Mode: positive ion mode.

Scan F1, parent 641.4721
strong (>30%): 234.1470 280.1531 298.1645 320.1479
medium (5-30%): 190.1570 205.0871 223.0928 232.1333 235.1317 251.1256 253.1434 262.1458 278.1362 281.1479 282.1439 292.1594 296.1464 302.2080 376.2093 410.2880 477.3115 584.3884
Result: Formula candidates: C35H65N2O8+ (92% of fragment height). Observed at 9.6 min.

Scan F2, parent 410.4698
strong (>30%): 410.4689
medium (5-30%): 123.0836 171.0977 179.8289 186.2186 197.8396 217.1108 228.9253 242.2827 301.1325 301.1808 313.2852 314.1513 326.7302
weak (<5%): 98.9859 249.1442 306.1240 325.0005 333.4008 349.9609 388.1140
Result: Tentative composition C28H60N+. This scan alone may not settle the call. Observed at 9.8 min.

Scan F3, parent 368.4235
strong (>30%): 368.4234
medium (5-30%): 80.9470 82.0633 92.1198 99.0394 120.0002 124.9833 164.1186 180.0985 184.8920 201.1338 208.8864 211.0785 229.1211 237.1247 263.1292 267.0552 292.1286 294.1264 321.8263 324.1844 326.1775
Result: Tentative composition C25H54N+. This scan alone may not settle the call. Observed at 9.9 min.

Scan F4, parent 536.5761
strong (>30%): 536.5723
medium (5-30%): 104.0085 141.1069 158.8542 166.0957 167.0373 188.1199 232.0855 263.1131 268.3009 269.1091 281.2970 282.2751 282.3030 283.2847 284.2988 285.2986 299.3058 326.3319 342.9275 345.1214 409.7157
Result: Tentative composition C36H74NO+. This scan alone may not settle the call. Observed at 9.9 min.

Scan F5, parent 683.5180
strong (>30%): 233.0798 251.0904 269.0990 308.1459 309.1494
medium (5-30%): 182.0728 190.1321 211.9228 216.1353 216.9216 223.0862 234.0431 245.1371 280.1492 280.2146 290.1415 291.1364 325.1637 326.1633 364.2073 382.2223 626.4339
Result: No confident match or formula. Observed at 10.2 min.

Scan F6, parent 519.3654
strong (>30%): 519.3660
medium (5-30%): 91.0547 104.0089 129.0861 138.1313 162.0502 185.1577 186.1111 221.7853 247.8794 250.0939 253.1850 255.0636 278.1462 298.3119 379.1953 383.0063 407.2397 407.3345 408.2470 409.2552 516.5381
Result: Fragments with one fitting formula: 91.0547 C7H7+. Commonly read as 91.0547 (benzyl or tropylium), though other structures fit. Observed at 10.3 min.

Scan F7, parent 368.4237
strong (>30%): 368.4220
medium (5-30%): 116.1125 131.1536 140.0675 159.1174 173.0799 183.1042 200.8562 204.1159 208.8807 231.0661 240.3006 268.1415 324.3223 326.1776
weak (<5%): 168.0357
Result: Tentative composition C25H54N+. This scan alone may not settle the call. Observed at 11.0 min.

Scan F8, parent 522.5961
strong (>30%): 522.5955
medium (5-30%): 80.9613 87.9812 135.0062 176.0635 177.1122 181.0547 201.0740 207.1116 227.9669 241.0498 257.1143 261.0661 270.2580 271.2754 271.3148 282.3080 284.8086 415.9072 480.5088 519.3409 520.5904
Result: Tentative composition C36H76N+. Observed at 11.8 min.

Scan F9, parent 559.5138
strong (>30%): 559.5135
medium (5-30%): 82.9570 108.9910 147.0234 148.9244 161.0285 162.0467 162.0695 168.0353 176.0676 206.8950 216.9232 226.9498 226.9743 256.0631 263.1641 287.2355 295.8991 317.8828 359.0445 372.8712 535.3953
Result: Tentative composition C34H68N2NaO2+. This ion alone may not settle the call. Observed at 12.0 min.

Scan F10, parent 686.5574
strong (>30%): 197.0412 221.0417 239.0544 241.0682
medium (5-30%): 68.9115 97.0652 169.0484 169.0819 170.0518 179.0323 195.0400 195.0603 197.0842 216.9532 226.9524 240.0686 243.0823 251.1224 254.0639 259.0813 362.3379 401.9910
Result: Tentative composition C39H76NO8+. This scan alone may not settle the call. Much of the strong signal is not assigned to this ion. Observed at 12.1 min.

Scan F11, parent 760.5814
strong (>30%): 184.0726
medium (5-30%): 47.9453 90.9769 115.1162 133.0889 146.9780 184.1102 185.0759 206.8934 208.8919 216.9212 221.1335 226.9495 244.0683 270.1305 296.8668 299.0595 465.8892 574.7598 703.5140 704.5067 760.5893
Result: Likely the lipid PC 34:1 (C42H82NO8P, [M+H]+). Observed at 12.5 min.

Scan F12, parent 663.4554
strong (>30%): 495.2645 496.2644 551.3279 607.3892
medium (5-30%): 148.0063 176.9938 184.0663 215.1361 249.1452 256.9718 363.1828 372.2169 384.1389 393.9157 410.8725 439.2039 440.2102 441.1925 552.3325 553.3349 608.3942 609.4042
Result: [M+H]+ of C42H63O4P, probably Tris(2,4-di-tert-butylphenyl)phosphate, CC(C)(C)c1ccc(OP(=O)(Oc2ccc(C(C)(C)C)cc2C(C)(C)C)Oc2ccc(C(C)(C)C)cc2C(C)(C)C)c(C(C)(C)C)c1. Likely class: Organic phosphoric acids and derivatives. Observed at 12.6 min.
Assigned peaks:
- m/z 439.2039 C26H32O4P+
- m/z 440.2102 C26H33O4P+•
- m/z 495.2645 C30H40O4P+ loss of C12H24
- m/z 551.3279 C34H48O4P+ loss of C8H16
- m/z 607.3892 C38H56O4P+ loss of C4H8
- m/z 609.4042 C38H58O4P+ loss of C4H6
Structure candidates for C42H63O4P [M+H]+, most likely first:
- Tris(2,4-di-tert-butylphenyl)phosphate, CC(C)(C)c1ccc(OP(=O)(Oc2ccc(C(C)(C)C)cc2C(C)(C)C)Oc2ccc(C(C)(C)C)cc2C(C)(C)C)c(C(C)(C)C)c1 (0.79)
- none of these (0.21)

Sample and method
Species: Homo sapiens
Acquired on: maXis
Study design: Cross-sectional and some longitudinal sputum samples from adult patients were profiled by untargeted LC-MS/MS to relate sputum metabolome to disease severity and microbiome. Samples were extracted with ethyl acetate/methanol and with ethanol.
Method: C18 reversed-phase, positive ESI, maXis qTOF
Material: sputum
Dataset: Cross Sectional CF Sputum Samples
